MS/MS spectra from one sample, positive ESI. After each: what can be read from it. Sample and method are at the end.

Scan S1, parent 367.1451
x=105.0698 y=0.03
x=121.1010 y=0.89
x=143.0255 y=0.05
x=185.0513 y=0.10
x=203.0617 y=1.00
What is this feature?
Formula candidates: C21H20FN2O3+, score 0.60. The first would be C21H19FN2O3 as [M+H]+. Assuming C21H20FN2O3+: fragments: 203.0617 C11H8FN2O+, 185.0513 C11H6FN2+, 143.0255 C5H4FN2O2+, 121.1010 C9H13+. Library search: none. Retention 266 s.

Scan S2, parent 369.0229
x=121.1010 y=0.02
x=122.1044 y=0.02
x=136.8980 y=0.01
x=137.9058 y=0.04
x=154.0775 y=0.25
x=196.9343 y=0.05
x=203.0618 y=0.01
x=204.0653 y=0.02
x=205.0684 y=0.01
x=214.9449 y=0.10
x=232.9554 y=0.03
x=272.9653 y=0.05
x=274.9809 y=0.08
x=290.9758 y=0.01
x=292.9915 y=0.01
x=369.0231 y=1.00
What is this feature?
Likely inorganic or metal-containing ion. Retention 264 s.

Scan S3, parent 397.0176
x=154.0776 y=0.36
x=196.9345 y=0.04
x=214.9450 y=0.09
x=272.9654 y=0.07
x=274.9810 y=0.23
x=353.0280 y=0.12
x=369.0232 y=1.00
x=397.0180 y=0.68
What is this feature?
Neutral losses: CO to 369.0232, CO2 to 353.0280. Formula candidates: C19H14BrN2O3+, score 0.15. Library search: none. Retention 263 s.

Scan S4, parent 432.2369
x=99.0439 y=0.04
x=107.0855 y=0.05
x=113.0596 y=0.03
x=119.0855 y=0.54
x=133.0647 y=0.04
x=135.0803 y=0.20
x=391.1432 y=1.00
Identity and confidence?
The ion is C24H34NO6+. Some main peaks are unassigned, so the spectrum may be mixed. Retention 280 s.

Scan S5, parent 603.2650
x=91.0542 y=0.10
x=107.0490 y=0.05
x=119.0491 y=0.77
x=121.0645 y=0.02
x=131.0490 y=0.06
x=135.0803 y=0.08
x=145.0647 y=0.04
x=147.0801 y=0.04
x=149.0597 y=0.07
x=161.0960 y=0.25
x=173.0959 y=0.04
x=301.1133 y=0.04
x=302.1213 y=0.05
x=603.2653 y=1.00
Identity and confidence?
Tentative composition C28H43O14+. Another ion of the same compound would help confirm this. Retention 273 s.
Peak formulas, by exact mass: 603.2653 precursor | 301.1133 C10H21O10+ | 173.0959 C12H13O+ | 161.0960 C11H13O+ | 149.0597 C9H9O2+ | 147.0801 C10H11O+ | 145.0647 C10H9O+ | 135.0803 C9H11O+ | 131.0490 C9H7O+ | 119.0491 C8H7O+ | 107.0490 C7H7O+ | 91.0542 C7H7+

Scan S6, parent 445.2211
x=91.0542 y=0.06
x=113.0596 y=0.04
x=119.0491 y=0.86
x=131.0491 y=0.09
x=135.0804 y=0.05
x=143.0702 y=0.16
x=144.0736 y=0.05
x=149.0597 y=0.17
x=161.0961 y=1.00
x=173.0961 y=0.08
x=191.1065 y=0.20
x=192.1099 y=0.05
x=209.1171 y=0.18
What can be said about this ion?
C25H33O7+; most likely C25H32O7 as [M+H]+. No structure assigned. Likely class: Benzene and substituted derivatives. Retention 264 s.
Peak formulas, by exact mass: 209.1171 C12H17O3+ | 191.1065 C12H15O2+ | 173.0961 C12H13O+ | 161.0961 C11H13O+ | 149.0597 C9H9O2+ | 143.0702 C7H11O3+ | 135.0804 C9H11O+ | 131.0491 C9H7O+ | 119.0491 C8H7O+ | 113.0596 C6H9O2+ | 91.0542 C7H7+
Candidates for C25H32O7 [M+H]+, with the chance of each: C=C(C)C(=O)OCC(O)COc1ccc(C(C)(C)c2ccc(OCC(O)CO)cc2)cc1 (in silico) (0.11) | CC(C)(c1ccc(OCC(O)COCOCC2CO2)cc1)c1ccc(OCC2CO2)cc1 (0.07) | C=CC(=O)OCC(O)COc1ccc(C(C)(C)c2ccc(OCC(O)COC)cc2)cc1 (0.03) | something else (0.79)

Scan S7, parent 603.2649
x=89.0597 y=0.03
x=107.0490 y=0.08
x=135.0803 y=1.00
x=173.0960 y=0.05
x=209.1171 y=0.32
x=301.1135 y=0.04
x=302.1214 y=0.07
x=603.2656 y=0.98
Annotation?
Formula candidates: C28H43O14+, score 0.81. The first would be C28H42O14 as [M+H]+. Assuming C28H43O14+: peaks explained: 301.1135 C10H21O10+, 209.1171 C12H17O3+, 173.0960 C12H13O+, 135.0803 C9H11O+, 107.0490 C7H7O+. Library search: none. Retention 261 s.

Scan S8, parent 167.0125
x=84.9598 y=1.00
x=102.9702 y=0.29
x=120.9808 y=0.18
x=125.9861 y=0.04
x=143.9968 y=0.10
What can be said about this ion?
Likely inorganic or metal-containing ion. Retention 262 s.

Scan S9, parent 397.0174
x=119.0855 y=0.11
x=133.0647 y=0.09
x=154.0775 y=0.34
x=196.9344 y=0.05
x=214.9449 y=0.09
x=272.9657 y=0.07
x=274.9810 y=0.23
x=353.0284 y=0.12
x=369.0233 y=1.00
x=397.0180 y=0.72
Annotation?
Neutral losses: CO to 369.0233, CO2 to 353.0284. By mass alone: 119.0855 C9H11+. Formula candidates: C19H14BrN2O3+, score 0.13. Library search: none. Retention 284 s.

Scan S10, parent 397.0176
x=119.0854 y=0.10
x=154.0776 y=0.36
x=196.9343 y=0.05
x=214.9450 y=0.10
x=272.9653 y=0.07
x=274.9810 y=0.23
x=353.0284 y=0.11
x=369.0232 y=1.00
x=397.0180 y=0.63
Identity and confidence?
Neutral losses: CO to 369.0232, CO2 to 353.0284. By mass alone: 119.0854 C9H11+. Formula candidates: C19H14BrN2O3+, score 0.14. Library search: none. Retention 273 s.

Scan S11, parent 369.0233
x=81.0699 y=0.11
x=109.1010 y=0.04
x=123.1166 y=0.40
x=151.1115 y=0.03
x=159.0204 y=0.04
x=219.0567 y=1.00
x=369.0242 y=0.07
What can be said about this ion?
Likely inorganic or metal-containing ion. A better scan would help confirm this. Retention 281 s.

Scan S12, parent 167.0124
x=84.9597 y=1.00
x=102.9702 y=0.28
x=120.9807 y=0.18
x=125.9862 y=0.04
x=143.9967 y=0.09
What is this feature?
Likely inorganic or metal-containing ion. Retention 267 s.

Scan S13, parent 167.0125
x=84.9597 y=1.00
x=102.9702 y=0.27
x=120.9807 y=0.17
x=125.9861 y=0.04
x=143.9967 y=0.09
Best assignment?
Likely inorganic or metal-containing ion. Retention 279 s.

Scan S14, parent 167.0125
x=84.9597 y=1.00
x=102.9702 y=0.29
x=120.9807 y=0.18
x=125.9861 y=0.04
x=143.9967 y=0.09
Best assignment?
Likely inorganic or metal-containing ion. Retention 273 s.

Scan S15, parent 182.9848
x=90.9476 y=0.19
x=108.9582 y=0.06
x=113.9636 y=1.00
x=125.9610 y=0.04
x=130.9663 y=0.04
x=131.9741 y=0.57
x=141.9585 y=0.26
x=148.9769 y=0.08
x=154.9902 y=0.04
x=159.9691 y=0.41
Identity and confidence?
Probably not a sample metabolite as such: iron adduct ion, FeC5H7N2O2+. Retention 276 s.

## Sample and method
Organism: Homo sapiens
Instrument: Q Exactive
Sample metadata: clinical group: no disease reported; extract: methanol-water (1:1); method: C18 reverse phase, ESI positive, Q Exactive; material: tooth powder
Project: phase2 1000 teeth
Repository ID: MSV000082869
